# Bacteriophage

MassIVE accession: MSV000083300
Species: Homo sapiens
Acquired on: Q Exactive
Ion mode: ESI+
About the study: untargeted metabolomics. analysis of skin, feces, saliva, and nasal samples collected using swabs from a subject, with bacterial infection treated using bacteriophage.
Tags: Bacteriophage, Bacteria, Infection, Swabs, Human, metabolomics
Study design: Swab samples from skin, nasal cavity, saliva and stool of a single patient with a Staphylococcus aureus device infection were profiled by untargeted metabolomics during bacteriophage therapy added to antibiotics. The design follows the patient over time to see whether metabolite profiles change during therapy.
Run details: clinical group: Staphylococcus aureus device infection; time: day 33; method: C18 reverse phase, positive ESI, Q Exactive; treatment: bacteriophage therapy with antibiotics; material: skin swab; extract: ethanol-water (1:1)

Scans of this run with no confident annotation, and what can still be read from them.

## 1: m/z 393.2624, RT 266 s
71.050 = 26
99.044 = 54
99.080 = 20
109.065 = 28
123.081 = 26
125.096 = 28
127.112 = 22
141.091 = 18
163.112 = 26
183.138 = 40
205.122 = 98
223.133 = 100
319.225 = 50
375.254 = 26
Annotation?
By mass alone: 163.112 C11H15O+, 141.091 C8H13O2+, 127.112 C8H15O+, 125.096 C8H13O+, 123.081 C8H11O+, 109.065 C7H9O+, 99.080 C6H11O+, 99.044 C5H7O2+, 71.050 C4H7O+. Candidate ion formulas, none certain: C21H38NaO5+ (95% of fragment height). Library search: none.

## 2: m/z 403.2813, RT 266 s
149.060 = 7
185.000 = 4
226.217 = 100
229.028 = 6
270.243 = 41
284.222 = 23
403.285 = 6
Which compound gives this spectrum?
C20H39N2O6+; most likely C20H38N2O6 as [M+H]+. No structure assigned. Estimated probability 0.86.
Assigned peaks: 403.285 precursor; 284.222 C16H30NO3+; 270.243 C16H32NO2+; 226.217 C14H28NO+; 149.060 C9H9O2+
Structure candidates for C20H38N2O6 [M+H]+, most likely first: CCCCCCCCCCCC(=O)N(CCO)CCN(CC(=O)O)CC(=O)O (28%); CCCCCCCCCCCC(=O)NCCN(CCOCC(=O)O)CC(=O)O (8%); other (64%)

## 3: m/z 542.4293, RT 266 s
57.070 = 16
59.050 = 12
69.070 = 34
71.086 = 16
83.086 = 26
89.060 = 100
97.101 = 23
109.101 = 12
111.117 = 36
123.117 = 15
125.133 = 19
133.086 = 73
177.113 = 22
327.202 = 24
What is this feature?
C27H60NO9+; most likely C27H56O9 as [M+NH4]+. No structure assigned. Estimated probability 0.97.
Assigned peaks: 327.202 C14H31O8+; 177.113 C8H17O4+; 133.086 C6H13O3+; 125.133 C9H17+; 123.117 C9H15+; 111.117 C8H15+; 109.101 C8H13+; 97.101 C7H13+; 89.060 C4H9O2+; 83.086 C6H11+; 71.086 C5H11+; 69.070 C5H9+; 59.050 C3H7O+; 57.070 C4H9+
Structure candidates for C27H56O9 [M+NH4]+, most likely first: CCCCCCCCCCCC(O)COCCOCCOCCOCCOCCOCCOCCO (in silico) (9%); CCCCCCCCCCCCOCOCCOCCOCCOCCOCCOCCOCCO (5%); other (86%)

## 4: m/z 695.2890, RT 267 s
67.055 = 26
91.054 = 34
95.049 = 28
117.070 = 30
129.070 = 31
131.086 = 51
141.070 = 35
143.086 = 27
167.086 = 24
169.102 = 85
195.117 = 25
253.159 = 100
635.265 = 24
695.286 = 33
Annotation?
C32H48NaO15+; most likely C32H48O15 as [M+Na]+. No structure assigned. This ion alone may not settle the call. Estimated probability 0.76.
Assigned peaks: 695.286 precursor; 253.159 C18H21O+; 195.117 C15H15+; 169.102 C13H13+; 167.086 C13H11+; 143.086 C11H11+; 141.070 C11H9+; 131.086 C10H11+; 129.070 C10H9+; 117.070 C9H9+; 95.049 C6H7O+; 91.054 C7H7+; 67.055 C5H7+

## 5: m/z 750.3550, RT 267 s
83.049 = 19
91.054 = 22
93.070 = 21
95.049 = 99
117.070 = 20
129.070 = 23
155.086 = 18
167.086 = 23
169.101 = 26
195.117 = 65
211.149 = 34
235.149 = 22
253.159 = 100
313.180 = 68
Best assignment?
C34H56NO17+; most likely C34H52O17 as [M+NH4]+. No structure assigned. Estimated probability 0.75.
Assigned peaks: 313.180 C20H25O3+; 253.159 C18H21O+; 235.149 C18H19+; 211.149 C16H19+; 195.117 C15H15+; 169.101 C13H13+; 167.086 C13H11+; 155.086 C12H11+; 129.070 C10H9+; 117.070 C9H9+; 95.049 C6H7O+; 93.070 C7H9+; 91.054 C7H7+; 83.049 C5H7O+

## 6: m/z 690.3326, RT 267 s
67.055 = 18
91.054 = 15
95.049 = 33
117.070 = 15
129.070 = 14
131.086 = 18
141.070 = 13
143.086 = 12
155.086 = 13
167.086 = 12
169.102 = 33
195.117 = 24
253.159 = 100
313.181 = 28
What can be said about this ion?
C32H52NO15+; most likely C32H48O15 as [M+NH4]+. No structure assigned. Estimated probability 0.82.
Assigned peaks: 313.181 C20H25O3+; 253.159 C18H21O+; 195.117 C15H15+; 169.102 C13H13+; 167.086 C13H11+; 155.086 C12H11+; 143.086 C11H11+; 141.070 C11H9+; 131.086 C10H11+; 129.070 C10H9+; 117.070 C9H9+; 95.049 C6H7O+; 91.054 C7H7+; 67.055 C5H7+

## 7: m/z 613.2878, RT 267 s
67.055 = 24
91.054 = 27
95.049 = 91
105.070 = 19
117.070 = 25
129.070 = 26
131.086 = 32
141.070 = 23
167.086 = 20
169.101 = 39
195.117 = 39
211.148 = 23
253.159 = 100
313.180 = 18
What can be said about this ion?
By mass alone: 169.101 C13H13+, 141.070 C11H9+, 131.086 C10H11+, 129.070 C10H9+, 117.070 C9H9+, 105.070 C8H9+, 95.049 C6H7O+, 91.054 C7H7+, 67.055 C5H7+. Possible markers: 91.054 (benzyl or tropylium). Candidate ion formulas, none certain: C30H45O13+ (100% of fragment height). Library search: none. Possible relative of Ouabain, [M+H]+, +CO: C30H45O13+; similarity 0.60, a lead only.

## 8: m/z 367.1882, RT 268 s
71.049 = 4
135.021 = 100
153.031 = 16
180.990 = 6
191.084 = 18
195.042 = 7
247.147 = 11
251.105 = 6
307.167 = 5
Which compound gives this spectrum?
C16H32O7P+; most likely C16H31O7P as [M+H]+. No structure assigned. This ion alone may not settle the call. Estimated probability 0.85.
Assigned peaks: 307.167 C14H28O5P+; 251.105 C10H20O5P+; 247.147 C12H24O3P+; 195.042 C6H12O5P+; 191.084 C8H16O3P+; 180.990 C4H6O6P+; 153.031 C4H10O4P+; 135.021 C4H8O3P+; 71.049 C4H7O+

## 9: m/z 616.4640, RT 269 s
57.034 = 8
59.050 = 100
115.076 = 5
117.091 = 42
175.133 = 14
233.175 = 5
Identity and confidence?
Likely PPG (10), CC(O)COC(C)COC(C)COC(C)COC(C)COC(C)COC(C)COC(C)COC(C)COC(C)CO (C30H62O11, [M+NH4]+). Estimated probability 0.81.
Assigned peaks: 233.175 C12H25O4+; 175.133 C9H19O3+; 117.091 C6H13O2+; 115.076 C6H11O2+; 59.050 C3H7O+; 57.034 C3H5O+
Structure candidates for C30H62O11 [M+NH4]+, most likely first: PPG (10), CC(O)COC(C)COC(C)COC(C)COC(C)COC(C)COC(C)COC(C)COC(C)COC(C)CO (81%); CC(O)COC(C)COC(C)COC(C)COC(C)COCC(C)OCC(C)OCC(C)OCC(C)OCC(C)O (6%); other (13%)

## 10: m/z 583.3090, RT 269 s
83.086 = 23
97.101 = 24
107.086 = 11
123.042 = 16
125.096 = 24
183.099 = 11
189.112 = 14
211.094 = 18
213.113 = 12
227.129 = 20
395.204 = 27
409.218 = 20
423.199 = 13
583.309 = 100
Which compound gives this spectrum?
Tentative composition C28H48NaO11+. Estimated probability 0.51.
Assigned peaks: 583.309 precursor; 423.199 C20H32NaO8+; 395.204 C19H32NaO7+; 227.129 C12H19O4+; 213.113 C11H17O4+; 211.094 C9H16NaO4+; 189.112 C9H17O4+; 183.099 C8H16NaO3+; 125.096 C8H13O+; 123.042 C5H8NaO2+; 107.086 C8H11+; 97.101 C7H13+; 83.086 C6H11+

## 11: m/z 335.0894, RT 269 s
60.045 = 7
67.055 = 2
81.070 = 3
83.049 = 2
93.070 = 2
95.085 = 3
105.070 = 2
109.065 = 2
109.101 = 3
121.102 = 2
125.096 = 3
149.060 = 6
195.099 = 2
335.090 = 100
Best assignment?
Tentative composition C18H16NaO5+. This ion alone may not settle the call. Estimated probability 0.83.
Assigned peaks: 335.090 precursor; 149.060 C9H9O2+; 109.065 C7H9O+; 105.070 C8H9+; 95.085 C7H11+; 93.070 C7H9+; 83.049 C5H7O+; 81.070 C6H9+; 67.055 C5H7+

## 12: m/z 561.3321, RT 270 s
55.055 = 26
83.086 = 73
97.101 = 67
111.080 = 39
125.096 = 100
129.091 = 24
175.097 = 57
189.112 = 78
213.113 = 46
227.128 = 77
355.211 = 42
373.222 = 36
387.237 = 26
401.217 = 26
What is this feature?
By mass alone: 129.091 C7H13O2+, 125.096 C8H13O+, 111.080 C7H11O+, 97.101 C7H13+, 83.086 C6H11+, 55.055 C4H7+. No confident formula. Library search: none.

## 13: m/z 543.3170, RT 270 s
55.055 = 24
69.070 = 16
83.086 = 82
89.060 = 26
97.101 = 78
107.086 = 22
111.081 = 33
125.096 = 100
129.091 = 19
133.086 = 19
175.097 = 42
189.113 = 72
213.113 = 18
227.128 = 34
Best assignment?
Tentative composition C28H47O10+. This scan alone may not settle the call. Estimated probability 0.86.
Assigned peaks: 227.128 C12H19O4+; 213.113 C11H17O4+; 189.113 C9H17O4+; 175.097 C8H15O4+; 133.086 C6H13O3+; 129.091 C7H13O2+; 125.096 C8H13O+; 111.081 C7H11O+; 107.086 C8H11+; 97.101 C7H13+; 89.060 C4H9O2+; 83.086 C6H11+; 69.070 C5H9+; 55.055 C4H7+

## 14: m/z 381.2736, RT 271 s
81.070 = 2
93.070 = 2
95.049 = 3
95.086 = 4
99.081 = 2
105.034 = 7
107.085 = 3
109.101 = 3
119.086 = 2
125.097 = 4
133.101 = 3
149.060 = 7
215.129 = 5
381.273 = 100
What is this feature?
Tentative composition C19H38N2NaO4+. This ion alone may not settle the call. Estimated probability 0.71.
Assigned peaks: 381.273 precursor; 215.129 C11H19O4+; 149.060 C9H9O2+; 133.101 C10H13+; 125.097 C8H13O+; 119.086 C9H11+; 109.101 C8H13+; 107.085 C8H11+; 105.034 C7H5O+; 99.081 C6H11O+; 95.086 C7H11+; 95.049 C6H7O+; 93.070 C7H9+; 81.070 C6H9+

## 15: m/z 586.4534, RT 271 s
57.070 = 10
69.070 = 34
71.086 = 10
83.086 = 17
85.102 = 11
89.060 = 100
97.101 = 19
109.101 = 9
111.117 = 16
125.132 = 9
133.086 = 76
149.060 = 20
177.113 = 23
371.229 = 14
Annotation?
Tentatively CCCCCCCCCCCOCCOCCOCCOCCOCCOCCOCCOCCOCCO or a related isomer (C29H60O10, [M+NH4]+). Estimated probability 0.52.
Assigned peaks: 371.229 C16H35O9+; 177.113 C8H17O4+; 149.060 C9H9O2+; 133.086 C6H13O3+; 125.132 C9H17+; 111.117 C8H15+; 109.101 C8H13+; 97.101 C7H13+; 89.060 C4H9O2+; 85.102 C6H13+; 83.086 C6H11+; 71.086 C5H11+; 69.070 C5H9+; 57.070 C4H9+
Structure candidates for C29H60O10 [M+NH4]+, most likely first: CCCCCCCCCCCC(O)COCCOCCOCCOCCOCCOCCOCCOCCO (in silico) (11%); CCCCCCCCCCCOCCOCCOCCOCCOCCOCCOCCOCCOCCO (5%); other (84%)
